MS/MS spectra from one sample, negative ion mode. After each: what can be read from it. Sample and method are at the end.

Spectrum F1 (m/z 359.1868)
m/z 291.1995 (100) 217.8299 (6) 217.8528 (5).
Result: Tentative composition C21H27O5-.

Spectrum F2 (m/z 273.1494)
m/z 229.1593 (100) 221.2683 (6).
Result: Tentative composition C17H21O3-.
Peak assignments: 229.1593 C16H21O- (loss of CO2)

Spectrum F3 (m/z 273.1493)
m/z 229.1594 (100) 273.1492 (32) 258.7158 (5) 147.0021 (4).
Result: Tentative composition C17H21O3-.
Chance of each structure for C17H22O3 [M-H]-: CC1(C(=O)O)CCCC2(C)C3=CC(=O)CCC3=CCC12, p=18%; not listed, p=82%
Peak assignments: 229.1594 C16H21O- (loss of CO2); 273.1492 C17H21O3- precursor

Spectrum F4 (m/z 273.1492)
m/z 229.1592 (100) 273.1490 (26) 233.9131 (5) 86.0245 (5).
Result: Tentative composition C17H21O3-.
Chance of each structure for C17H22O3 [M-H]-: CC1(C(=O)O)CCCC2(C)C3=CC(=O)CCC3=CCC12, p=18%; not listed, p=82%
Peak assignments: 229.1592 C16H21O- (loss of CO2); 273.1490 C17H21O3- precursor

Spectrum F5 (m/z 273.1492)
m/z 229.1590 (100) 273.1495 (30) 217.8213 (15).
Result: Tentative composition C17H21O3-.
Chance of each structure for C17H22O3 [M-H]-: CC1(C(=O)O)CCCC2(C)C3=CC(=O)CCC3=CCC12, p=18%; not listed, p=82%
Peak assignments: 229.1590 C16H21O- (loss of CO2); 273.1495 C17H21O3- precursor

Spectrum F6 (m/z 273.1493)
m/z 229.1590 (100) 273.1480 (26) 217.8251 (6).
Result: Tentative composition C17H21O3-.
Chance of each structure for C17H22O3 [M-H]-: CC1(C(=O)O)CCCC2(C)C3=CC(=O)CCC3=CCC12, p=18%; not listed, p=82%
Peak assignments: 229.1590 C16H21O- (loss of CO2); 273.1480 C17H21O3- precursor

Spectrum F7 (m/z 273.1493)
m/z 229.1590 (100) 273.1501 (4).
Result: Tentative composition C17H21O3-.
Peak assignments: 229.1590 C16H21O- (loss of CO2); 273.1501 C17H21O3- precursor

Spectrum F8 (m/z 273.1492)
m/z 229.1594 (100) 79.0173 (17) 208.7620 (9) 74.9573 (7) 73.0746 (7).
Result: Tentative composition C17H21O3-.
Peak assignments: 229.1594 C16H21O- (loss of CO2)

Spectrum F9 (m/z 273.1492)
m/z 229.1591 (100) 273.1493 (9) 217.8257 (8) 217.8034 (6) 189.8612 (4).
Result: Tentative composition C17H21O3-.
Peak assignments: 229.1591 C16H21O- (loss of CO2); 273.1493 C17H21O3- precursor
